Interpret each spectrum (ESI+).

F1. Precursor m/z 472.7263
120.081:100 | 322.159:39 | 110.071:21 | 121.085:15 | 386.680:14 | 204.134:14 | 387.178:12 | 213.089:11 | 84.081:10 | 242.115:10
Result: Low-mass fragments fit 120.081 C8H10N+, 110.071 C5H8N3+, 84.081 C5H10N+. Formula: undetermined. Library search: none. Elutes at 4.4 min.

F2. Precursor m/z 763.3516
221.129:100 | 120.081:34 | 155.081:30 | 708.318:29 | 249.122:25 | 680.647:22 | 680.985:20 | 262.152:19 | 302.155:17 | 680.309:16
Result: Low-mass fragments fit 155.081 C7H11N2O2+, 120.081 C8H10N+. Formula: undetermined. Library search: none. Elutes at 5.1 min.

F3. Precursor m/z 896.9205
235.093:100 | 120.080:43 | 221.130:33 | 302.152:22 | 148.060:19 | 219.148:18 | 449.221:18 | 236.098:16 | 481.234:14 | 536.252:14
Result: Low-mass fragments fit 148.060 C5H10NO4+. Formula: undetermined. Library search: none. Elutes at 5.2 min.

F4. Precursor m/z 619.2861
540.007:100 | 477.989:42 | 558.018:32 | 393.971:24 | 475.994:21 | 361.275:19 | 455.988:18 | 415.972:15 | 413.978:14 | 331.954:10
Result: The ion is C27H49NaO12P+. Another ion of the same compound would help confirm this. Some main peaks are unassigned, so the spectrum may be mixed. Elutes at 6.7 min.

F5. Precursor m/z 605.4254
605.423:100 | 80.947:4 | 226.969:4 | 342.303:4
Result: Tentative composition C30H62NaO10+. Another ion of the same compound would help confirm this. Elutes at 7.7 min.

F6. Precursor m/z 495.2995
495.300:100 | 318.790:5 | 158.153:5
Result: The ion is C29H45NaO3P+. Another ion of the same compound would help confirm this. Elutes at 9.7 min.

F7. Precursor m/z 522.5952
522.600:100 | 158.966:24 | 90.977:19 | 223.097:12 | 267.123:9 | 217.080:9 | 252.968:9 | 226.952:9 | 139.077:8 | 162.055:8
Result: Tentative composition C36H76N+. This scan alone may not settle the call. Elutes at 12.6 min.

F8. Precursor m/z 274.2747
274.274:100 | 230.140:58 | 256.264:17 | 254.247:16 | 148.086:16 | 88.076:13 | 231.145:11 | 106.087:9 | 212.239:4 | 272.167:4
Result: Mass differences fit H2O to 256.264. Fragment formulas: 256.264 C16H34NO+, 106.087 C4H12NO2+, 88.076 C4H10NO+. The ion is C16H36NO2+. Elutes at 13.1 min.

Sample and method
Species: Homo sapiens
MS platform: maXis
This injection: clinical group: HIV-, Lifetime MDD; material: blood plasma
Study: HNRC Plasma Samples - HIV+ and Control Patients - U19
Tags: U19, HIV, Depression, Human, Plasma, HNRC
